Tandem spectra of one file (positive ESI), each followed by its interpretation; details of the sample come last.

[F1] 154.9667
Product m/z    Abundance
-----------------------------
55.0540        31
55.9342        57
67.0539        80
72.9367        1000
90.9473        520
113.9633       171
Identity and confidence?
Reads as inorganic or metal-containing ion. Estimated probability 0.80. Retention 7.4 min.

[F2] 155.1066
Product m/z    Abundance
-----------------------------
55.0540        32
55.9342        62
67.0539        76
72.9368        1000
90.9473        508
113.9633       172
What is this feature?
Best ion formula, uncertain: C9H15O2+. Some main peaks are unassigned, so the spectrum may be mixed. Retention 7.4 min.

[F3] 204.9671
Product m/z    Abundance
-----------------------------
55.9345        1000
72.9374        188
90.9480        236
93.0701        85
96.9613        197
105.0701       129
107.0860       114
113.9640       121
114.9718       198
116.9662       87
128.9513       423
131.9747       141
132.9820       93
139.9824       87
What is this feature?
Reads as inorganic or metal-containing ion. Estimated probability 0.80. Retention 7.4 min.

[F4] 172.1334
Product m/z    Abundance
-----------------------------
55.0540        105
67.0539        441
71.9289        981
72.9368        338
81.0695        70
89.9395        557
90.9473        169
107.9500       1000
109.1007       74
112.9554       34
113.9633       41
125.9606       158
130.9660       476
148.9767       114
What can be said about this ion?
Best ion formula, uncertain: C9H18NO2+. This spectrum alone may not be enough to confirm it. Some main peaks are unassigned, so the spectrum may be mixed. Retention 7.4 min.

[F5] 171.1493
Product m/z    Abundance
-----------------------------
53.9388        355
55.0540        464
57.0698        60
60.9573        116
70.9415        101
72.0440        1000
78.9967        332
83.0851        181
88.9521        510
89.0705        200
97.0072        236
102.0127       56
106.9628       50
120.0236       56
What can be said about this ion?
Ion C9H19N2O+, likely [M+H]+ of C9H18N2O; structure open. Estimated probability 0.87. Retention 7.4 min.
Fragment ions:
89.0705: C3H9N2O+
83.0851: C6H11+
72.0440: C3H6NO+
57.0698: C4H9+
55.0540: C4H7+
Possible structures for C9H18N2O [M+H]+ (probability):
3-Cyclohexyl-1,1-dimethylurea, CN(C)C(=O)NC1CCCCC1, p=32%
other, p=68%

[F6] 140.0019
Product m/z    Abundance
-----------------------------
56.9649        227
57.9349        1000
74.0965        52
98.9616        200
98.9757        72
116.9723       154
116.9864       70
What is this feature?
Reads as inorganic or metal-containing ion. Estimated probability 0.80. Retention 7.5 min.

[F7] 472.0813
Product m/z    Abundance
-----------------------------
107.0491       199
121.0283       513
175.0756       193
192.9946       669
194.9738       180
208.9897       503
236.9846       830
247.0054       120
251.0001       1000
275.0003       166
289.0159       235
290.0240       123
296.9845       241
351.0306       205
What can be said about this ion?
Likely calcium adduct ion: CaC17H24N2O9S+. Estimated probability 0.63. Retention 7.5 min.

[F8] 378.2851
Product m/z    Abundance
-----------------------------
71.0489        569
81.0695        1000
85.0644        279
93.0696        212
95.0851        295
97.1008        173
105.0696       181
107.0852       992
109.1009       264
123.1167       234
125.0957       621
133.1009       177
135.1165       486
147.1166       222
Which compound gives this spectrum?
Best ion formula, uncertain: C19H40NO6+. Estimated probability 0.84. Retention 7.5 min.
Fragment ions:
147.1166: C11H15+
135.1165: C10H15+
133.1009: C10H13+
125.0957: C8H13O+
123.1167: C9H15+
109.1009: C8H13+
107.0852: C8H11+
105.0696: C8H9+
97.1008: C7H13+
95.0851: C7H11+
93.0696: C7H9+
85.0644: C5H9O+
81.0695: C6H9+
71.0489: C4H7O+

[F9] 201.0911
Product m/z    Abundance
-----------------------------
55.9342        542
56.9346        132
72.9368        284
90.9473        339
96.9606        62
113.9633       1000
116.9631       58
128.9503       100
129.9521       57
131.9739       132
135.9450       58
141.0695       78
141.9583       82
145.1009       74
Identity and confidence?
The ion is C13H13O2+. Another ion of the same compound would help confirm this. Some main peaks are unassigned, so the spectrum may be mixed. Retention 7.5 min.

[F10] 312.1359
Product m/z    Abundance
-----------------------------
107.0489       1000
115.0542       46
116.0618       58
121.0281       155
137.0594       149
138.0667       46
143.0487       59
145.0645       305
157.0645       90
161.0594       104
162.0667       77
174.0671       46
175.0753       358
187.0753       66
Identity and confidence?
Ranked ion formulas (unconfirmed): C15H23NO4P+ 0.70. If C15H23NO4P+: fragment formulas: 157.0645 C11H9O+, 145.0645 C10H9O+, 143.0487 C10H7O+, 115.0542 C9H7+, 107.0489 C7H7O+. Retention 7.5 min.

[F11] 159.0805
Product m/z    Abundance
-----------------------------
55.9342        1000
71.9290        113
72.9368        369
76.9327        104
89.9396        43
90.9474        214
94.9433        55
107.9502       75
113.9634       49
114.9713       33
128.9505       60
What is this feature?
Reads as inorganic or metal-containing ion. Estimated probability 0.80. Retention 7.6 min.

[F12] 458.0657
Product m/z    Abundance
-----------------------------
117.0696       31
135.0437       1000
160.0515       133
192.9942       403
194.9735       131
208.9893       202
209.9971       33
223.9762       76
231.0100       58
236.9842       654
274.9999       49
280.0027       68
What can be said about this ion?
Ranked ion formulas (unconfirmed): C20H16N3O8S+ 0.56. The first would be C20H15N3O8S as [M+H]+. If C20H16N3O8S+: fragments: 274.9999 C13H7O5S+, 231.0100 C12H7O3S+, 208.9893 C9H5O4S+, 192.9942 C9H5O3S+, 135.0437 C8H7O2+. Retention 7.7 min.

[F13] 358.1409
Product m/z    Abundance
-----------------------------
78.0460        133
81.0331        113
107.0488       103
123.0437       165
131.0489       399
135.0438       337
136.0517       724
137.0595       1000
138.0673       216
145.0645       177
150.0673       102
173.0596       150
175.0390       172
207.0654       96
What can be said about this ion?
By mass alone: 123.0437 C7H7O2+, 107.0488 C7H7O+, 81.0331 C5H5O+. Ranked ion formulas (unconfirmed): C16H25NO6P+ 0.35; C18H20N3O5+ 0.19. Retention 7.7 min.

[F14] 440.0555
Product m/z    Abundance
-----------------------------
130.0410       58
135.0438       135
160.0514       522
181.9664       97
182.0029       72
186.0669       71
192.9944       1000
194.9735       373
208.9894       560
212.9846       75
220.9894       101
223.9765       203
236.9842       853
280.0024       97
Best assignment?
Ranked ion formulas (unconfirmed): C19H19ClNO7S+ 0.17; C20H14N3O7S+ 0.12. Retention 7.8 min.

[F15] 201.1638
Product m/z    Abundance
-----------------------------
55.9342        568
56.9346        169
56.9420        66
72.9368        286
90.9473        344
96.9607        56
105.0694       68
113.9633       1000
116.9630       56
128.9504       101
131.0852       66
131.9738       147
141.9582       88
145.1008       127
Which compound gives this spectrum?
Best ion formula, uncertain: C15H21+. Some main peaks are unassigned, so the spectrum may be mixed. Retention 7.8 min.

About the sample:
Sample origin: Piper nigrum
Method: Orbitrap ID-X, LC-MS/MS
Dataset: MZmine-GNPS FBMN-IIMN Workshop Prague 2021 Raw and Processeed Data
